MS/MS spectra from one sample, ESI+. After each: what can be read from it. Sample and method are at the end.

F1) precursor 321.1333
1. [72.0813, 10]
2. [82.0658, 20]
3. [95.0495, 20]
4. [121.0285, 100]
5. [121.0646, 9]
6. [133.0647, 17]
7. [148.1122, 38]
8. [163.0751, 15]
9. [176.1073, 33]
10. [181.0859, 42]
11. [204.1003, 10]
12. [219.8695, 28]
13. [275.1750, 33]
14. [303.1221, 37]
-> The ion is C17H21O6+. RT 3.7 min.

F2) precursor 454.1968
1. [86.0968, 8] <C5H12N+>
2. [138.0528, 12] <C5H9NNaO2+>
3. [153.1073, 7]
4. [168.1558, 7]
5. [194.0420, 13]
6. [212.0688, 10] <C11H11NNaO2+>
7. [216.0825, 6]
8. [258.0729, 10] <C9H12N3O6+ (C13H17Na lost)>
9. [258.1983, 7] <C18H26O+•>
10. [303.3223, 7]
11. [307.1262, 22] <C13H20N2NaO5+ (C9H9NO lost)>
12. [357.1411, 30]
13. [442.2902, 7]
14. [454.1944, 100] <C22H29N3NaO6+ (precursor)>
-> Ion C22H29N3NaO6+, likely [M+Na]+ of C22H29N3O6; structure open. Likely class: Carboxylic acids and derivatives. (p = 0.90). RT 3.6 min.

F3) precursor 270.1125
1. [81.0704, 8] <C6H9+ (C10H7NO3 lost)>
2. [86.0970, 9]
3. [144.0803, 7] <C10H10N+ (C6H6O3 lost)>
4. [180.0803, 10] <C13H10N+ (C3H6O3 lost)>
5. [181.0865, 8] <C10H13O3+ (C6H3N lost)>
6. [182.0971, 9] <C13H12N+ (C3H4O3 lost)>
7. [196.1112, 7]
8. [220.0089, 41]
9. [222.0917, 10] <C15H12NO+ (CH4O2 lost)>
10. [239.0922, 7]
11. [240.1012, 15]
12. [242.1184, 7] <C15H16NO2+ (CO lost)>
13. [252.1016, 9] <C16H14NO2+ (H2O lost)>
14. [270.1128, 100] <C16H16NO3+ (precursor)>
-> The ion is C16H16NO3+. Likely class: Amaryllidaceae alkaloids. (p = 0.94). RT 3.7 min.
Candidates for C16H17NO4 [M+H-H2O]+, with the chance of each: Lycorine, OC1C=C2CCN3Cc4cc5c(cc4C(C1O)C23)OCO5, p=0.30 | not listed, p=0.70

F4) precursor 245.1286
1. [55.0550, 30] <C4H7+ (C10H10N2O2 lost)>
2. [70.0658, 76] <C4H8N+ (C10H9NO2 lost)>
3. [83.0860, 33] <C6H11+ (C8H6N2O2 lost)>
4. [97.1016, 59] <C7H13+ (C7H4N2O2 lost)>
5. [98.0604, 22] <C5H8NO+ (C9H9NO lost)>
6. [120.0809, 100] <C8H10N+ (C6H7NO2 lost)>
7. [125.0960, 66] <C8H13O+ (C6H4N2O lost)>
8. [145.0646, 18] <C10H9O+ (C4H8N2O lost)>
9. [154.0734, 21] <C7H10N2O2+•>
10. [177.0539, 18]
11. [189.1117, 42]
12. [199.0749, 19] <C13H11O2+ (CH6N2 lost)>
13. [201.0542, 26]
14. [245.1284, 47] <C14H17N2O2+ (precursor)>
-> [M+H]+ of C14H16N2O2; probably cyclo(L-Phe-D-Pro), O=C1NC(Cc2ccccc2)C(=O)N2CCCC12 or a near isomer. (p = 0.74). RT 2.6 min.
Candidates for C14H16N2O2 [M+H]+, with the chance of each: cyclo(L-Phe-D-Pro), O=C1NC(Cc2ccccc2)C(=O)N2CCCC12, p=0.48 | O=C1NC(=O)C(Cc2ccccc2)N2CCCC12, p=0.03 | not listed, p=0.49

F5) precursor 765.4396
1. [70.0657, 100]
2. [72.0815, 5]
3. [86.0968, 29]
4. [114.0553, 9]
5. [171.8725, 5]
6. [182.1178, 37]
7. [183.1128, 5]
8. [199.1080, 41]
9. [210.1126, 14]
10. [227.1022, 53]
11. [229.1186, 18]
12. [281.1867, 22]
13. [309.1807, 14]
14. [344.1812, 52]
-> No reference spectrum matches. Formula: undetermined. Low-mass fragments fit 114.0553 C5H8NO2+, 86.0968 C5H12N+, 70.0657 C4H8N+. Often a marker: 86.0968 (leucine or isoleucine immonium), 70.0657 (proline immonium); isomers are possible. RT 4.5 min.

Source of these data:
The study covers: Botrytis cinerea, Bacillus subtilis
Mass spectrometer: Q Exactive HF
Study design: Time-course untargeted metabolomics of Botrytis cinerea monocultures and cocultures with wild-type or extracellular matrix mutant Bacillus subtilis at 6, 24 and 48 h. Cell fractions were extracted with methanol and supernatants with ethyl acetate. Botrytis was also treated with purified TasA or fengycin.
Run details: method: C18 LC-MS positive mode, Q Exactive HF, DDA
Data set: Botrytis-Bacillus - Interaction
Tags: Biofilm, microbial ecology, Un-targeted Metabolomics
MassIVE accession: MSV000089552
